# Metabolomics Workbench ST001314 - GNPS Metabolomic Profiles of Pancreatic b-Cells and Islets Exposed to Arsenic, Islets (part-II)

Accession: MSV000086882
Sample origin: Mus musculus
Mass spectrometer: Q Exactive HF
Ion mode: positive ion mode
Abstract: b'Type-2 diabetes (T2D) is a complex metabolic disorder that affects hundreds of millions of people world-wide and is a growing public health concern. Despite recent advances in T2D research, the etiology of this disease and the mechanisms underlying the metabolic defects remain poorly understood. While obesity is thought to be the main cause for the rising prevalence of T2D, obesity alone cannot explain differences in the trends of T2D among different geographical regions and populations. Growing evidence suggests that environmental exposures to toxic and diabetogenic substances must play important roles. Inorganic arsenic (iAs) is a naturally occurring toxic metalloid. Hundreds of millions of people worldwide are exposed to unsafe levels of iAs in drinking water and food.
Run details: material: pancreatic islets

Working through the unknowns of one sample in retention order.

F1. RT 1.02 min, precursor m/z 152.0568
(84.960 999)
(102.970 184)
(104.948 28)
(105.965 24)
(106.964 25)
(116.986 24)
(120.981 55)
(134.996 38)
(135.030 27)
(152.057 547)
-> Tentative composition C5H6N5O+. This spectrum alone may not be enough to confirm it. Much of the strong signal is not assigned to this ion.

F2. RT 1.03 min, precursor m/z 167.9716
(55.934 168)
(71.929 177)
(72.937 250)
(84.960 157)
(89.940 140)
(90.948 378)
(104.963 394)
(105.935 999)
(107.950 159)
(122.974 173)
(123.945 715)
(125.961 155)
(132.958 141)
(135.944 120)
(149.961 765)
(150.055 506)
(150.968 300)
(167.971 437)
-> Likely inorganic or metal-containing ion.

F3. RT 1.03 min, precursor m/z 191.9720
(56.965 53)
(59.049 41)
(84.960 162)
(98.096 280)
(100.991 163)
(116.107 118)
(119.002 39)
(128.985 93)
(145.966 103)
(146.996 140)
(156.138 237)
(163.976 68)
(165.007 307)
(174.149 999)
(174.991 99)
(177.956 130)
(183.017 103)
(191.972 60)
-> Likely inorganic or metal-containing ion. This scan alone may not settle the call.

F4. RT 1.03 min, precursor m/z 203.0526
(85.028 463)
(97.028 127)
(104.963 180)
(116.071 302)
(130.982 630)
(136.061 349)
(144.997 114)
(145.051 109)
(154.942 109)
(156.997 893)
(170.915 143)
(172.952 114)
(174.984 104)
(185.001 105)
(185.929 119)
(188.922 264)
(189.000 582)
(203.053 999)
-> Tentative composition C6H12NaO6+. Much of the strong signal is not assigned to this ion.

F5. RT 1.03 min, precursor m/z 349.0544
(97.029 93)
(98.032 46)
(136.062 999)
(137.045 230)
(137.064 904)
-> Ion formula C10H14N4O8P+; adduct and structure open. This scan alone may not settle the call.

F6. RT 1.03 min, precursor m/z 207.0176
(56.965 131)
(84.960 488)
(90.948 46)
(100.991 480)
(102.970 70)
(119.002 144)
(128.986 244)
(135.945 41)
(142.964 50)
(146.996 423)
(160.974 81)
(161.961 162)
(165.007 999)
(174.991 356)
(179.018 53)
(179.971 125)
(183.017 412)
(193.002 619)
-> Probably not a sample metabolite as such: calcium adduct ion, CaC6H10NO3Na+.

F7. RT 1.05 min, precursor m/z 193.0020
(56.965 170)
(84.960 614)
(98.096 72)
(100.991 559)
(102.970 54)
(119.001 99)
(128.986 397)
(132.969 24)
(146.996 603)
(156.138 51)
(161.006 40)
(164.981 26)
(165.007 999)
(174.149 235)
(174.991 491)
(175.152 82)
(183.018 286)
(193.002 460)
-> Probably not a sample metabolite as such: calcium adduct ion, CaC4H9O6+.

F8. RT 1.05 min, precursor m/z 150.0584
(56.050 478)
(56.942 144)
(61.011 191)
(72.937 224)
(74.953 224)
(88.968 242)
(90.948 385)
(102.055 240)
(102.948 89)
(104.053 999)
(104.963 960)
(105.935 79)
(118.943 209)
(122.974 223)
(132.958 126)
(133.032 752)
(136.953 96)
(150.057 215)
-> Tentatively Methionine, CSCCC(N)C(=O)O (C5H11NO2S, [M+H]+).

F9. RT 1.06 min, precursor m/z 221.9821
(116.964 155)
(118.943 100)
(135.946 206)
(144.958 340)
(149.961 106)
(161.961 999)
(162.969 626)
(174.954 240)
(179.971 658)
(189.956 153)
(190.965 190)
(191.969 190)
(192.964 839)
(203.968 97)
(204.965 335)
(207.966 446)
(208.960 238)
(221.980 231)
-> Likely inorganic or metal-containing ion.

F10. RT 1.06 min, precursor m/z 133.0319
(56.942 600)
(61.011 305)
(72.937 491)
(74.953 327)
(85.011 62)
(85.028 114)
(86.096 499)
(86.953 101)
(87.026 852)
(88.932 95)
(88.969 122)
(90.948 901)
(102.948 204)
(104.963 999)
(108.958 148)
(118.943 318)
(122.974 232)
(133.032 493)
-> Mass differences fit CH2O2 to 87.026, CH4S to 85.028.

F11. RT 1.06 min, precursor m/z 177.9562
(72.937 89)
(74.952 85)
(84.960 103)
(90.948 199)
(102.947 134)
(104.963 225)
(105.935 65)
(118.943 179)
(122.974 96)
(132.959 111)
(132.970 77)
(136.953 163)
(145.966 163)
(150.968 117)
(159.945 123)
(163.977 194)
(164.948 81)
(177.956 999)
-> Likely inorganic or metal-containing ion.

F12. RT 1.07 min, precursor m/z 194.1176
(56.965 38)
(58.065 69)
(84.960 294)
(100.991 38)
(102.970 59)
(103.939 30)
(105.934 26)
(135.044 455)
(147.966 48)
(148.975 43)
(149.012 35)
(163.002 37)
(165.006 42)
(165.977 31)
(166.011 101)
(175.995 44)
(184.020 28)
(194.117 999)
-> C11H16NO2+; most likely C11H15NO2 as [M+H]+. No structure assigned.
Peak formulas, by exact mass: m/z 58.065 C3H8N+; m/z 135.044 C8H7O2+; m/z 194.117 C11H16NO2+ precursor

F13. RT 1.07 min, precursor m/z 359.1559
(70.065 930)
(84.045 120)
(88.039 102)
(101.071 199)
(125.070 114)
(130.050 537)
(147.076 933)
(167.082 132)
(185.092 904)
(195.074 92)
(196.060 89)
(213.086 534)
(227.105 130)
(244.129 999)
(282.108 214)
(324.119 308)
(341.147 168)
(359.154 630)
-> Tentatively Asp-Pro-Gln, NC(=O)CCC(NC(=O)C1CCCN1C(=O)C(N)CC(=O)O)C(=O)O or a related isomer (C14H22N4O7, [M+H]+). Likely class: Polypeptides.
Structure candidates for C14H22N4O7 [M+H]+, most likely first: Asp-Pro-Gln, NC(=O)CCC(NC(=O)C1CCCN1C(=O)C(N)CC(=O)O)C(=O)O, p=0.64; none of these, p=0.36
Peak formulas, by exact mass: m/z 70.065 C4H8N+; m/z 84.045 C4H6NO+; m/z 88.039 C3H6NO2+; m/z 101.071 C4H9N2O+; m/z 125.070 C6H9N2O+; m/z 130.050 C5H8NO3+; m/z 147.076 C5H11N2O3+; m/z 167.082 C8H11N2O2+; m/z 185.092 C8H13N2O3+; m/z 196.060 C9H10NO4+; m/z 213.086 C9H13N2O4+; m/z 227.105 C13H13N3O+•; m/z 244.129 C10H18N3O4+; m/z 282.108 C12H16N3O5+; m/z 324.119 C14H18N3O6+; m/z 359.154 C14H23N4O7+ precursor

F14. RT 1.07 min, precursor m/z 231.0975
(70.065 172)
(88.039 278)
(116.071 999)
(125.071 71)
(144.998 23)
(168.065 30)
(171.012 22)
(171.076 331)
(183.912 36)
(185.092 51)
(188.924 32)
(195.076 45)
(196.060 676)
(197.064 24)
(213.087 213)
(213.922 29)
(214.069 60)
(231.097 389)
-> [M+H]+ of C9H14N2O5; probably Aspartyl-proline, NC(CC(=O)O)C(=O)N1CCCC1C(=O)O or a near isomer. Likely class: Carboxylic acids and derivatives.
Structure candidates for C9H14N2O5 [M+H]+, most likely first: Aspartyl-proline, NC(CC(=O)O)C(=O)N1CCCC1C(=O)O, p=0.71; none of these, p=0.29
Peak formulas, by exact mass: m/z 70.065 C4H8N+; m/z 88.039 C3H6NO2+; m/z 116.071 C5H10NO2+; m/z 125.071 C6H9N2O+; m/z 171.076 C7H11N2O3+; m/z 185.092 C8H13N2O3+; m/z 195.076 C9H11N2O3+; m/z 196.060 C9H10NO4+; m/z 213.087 C9H13N2O4+; m/z 231.097 C9H15N2O5+ precursor

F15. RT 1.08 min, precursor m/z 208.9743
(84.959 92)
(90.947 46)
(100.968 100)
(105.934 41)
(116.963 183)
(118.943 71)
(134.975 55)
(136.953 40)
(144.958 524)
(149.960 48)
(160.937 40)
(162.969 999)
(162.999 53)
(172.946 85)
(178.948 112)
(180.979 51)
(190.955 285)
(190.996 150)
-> Probably not a sample metabolite as such: iron adduct ion, FeC5H8NO3Na+.

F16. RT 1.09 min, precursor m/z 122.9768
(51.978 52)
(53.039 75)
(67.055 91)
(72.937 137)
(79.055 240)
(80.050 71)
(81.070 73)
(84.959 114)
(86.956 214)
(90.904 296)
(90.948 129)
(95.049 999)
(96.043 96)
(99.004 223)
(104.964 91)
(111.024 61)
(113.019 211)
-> Mass differences fit 2 H2O to 86.956.

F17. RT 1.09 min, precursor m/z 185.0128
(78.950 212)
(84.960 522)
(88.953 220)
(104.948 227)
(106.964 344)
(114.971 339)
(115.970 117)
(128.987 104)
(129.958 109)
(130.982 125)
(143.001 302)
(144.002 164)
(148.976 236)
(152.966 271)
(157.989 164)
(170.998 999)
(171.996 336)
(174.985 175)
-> Likely inorganic or metal-containing ion.

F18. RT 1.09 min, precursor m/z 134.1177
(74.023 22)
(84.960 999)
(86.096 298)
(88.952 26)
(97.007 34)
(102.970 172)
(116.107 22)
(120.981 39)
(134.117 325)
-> Ion formula C6H16NO2+; adduct and structure open. Much of the strong signal is not assigned to this ion.

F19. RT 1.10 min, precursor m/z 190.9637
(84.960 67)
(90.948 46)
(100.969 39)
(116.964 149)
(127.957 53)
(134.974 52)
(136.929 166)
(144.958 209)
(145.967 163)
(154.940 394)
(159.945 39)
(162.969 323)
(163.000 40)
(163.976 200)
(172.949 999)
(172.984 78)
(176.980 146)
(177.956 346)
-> Likely inorganic or metal-containing ion.

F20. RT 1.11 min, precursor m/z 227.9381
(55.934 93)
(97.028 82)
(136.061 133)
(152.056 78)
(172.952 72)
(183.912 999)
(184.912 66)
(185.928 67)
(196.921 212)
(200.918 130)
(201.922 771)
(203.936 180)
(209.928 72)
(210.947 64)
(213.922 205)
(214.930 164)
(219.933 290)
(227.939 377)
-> Likely inorganic or metal-containing ion.

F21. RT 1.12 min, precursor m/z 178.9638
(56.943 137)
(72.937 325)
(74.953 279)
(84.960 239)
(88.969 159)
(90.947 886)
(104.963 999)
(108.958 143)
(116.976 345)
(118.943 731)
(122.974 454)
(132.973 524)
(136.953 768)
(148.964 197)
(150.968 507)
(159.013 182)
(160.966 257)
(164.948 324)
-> Likely inorganic or metal-containing ion.

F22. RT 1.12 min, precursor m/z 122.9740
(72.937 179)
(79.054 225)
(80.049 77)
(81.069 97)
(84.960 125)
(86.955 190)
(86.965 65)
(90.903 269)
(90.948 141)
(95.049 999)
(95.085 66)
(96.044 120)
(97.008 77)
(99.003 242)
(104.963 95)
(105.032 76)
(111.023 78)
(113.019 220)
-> Mass differences fit CH4O to 90.948.

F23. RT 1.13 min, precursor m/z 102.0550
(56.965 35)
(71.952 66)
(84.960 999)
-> Ion formula C4H8NO2+; adduct and structure open. Much of the strong signal is not assigned to this ion.

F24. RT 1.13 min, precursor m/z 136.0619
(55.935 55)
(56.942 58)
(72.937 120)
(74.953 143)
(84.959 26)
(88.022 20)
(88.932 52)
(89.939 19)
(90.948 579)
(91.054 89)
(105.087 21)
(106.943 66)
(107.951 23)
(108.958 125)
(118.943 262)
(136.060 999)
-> Likely inorganic or metal-containing ion.

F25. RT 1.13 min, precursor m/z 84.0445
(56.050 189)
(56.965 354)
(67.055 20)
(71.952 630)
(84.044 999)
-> Ion formula C4H6NO+; adduct and structure open. Another ion of the same compound would help confirm this.
